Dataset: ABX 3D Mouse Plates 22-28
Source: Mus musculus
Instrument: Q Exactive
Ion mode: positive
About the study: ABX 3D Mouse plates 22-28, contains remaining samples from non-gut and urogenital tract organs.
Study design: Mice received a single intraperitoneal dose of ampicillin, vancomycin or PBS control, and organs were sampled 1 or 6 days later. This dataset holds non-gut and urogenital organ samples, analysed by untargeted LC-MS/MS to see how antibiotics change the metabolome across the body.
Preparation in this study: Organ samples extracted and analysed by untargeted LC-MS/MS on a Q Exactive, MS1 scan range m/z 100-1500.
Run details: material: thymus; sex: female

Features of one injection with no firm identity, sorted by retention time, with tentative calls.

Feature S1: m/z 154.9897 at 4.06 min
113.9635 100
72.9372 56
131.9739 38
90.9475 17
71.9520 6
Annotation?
Reads as inorganic or metal-containing ion. Confidence 0.80.

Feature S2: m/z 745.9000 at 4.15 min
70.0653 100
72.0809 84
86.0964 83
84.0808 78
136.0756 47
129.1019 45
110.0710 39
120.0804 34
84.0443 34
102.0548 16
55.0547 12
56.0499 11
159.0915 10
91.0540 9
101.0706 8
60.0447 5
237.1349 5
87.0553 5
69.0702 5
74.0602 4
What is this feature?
Fragments with one fitting formula: 136.0756 C8H10NO+, 86.0964 C5H12N+, 84.0808 C5H10N+, 72.0809 C4H10N+, 70.0653 C4H8N+. Possible markers: 136.0756 (tyrosine immonium), 86.0964 (leucine or isoleucine immonium), 84.0808 (lysine or pipecolate immonium).

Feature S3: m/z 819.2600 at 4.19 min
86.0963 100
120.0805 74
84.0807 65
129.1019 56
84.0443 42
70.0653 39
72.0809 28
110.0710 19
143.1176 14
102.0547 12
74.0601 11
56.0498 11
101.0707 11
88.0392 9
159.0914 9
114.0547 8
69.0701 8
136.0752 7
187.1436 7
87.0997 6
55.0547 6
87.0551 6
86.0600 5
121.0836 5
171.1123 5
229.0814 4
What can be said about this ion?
Fragments with one fitting formula: 129.1019 C6H13N2O+, 120.0805 C8H10N+, 86.0963 C5H12N+, 84.0807 C5H10N+, 84.0443 C4H6NO+. Possible markers: 120.0805 (phenylalanine immonium), 86.0963 (leucine or isoleucine immonium), 84.0807 (lysine or pipecolate immonium).
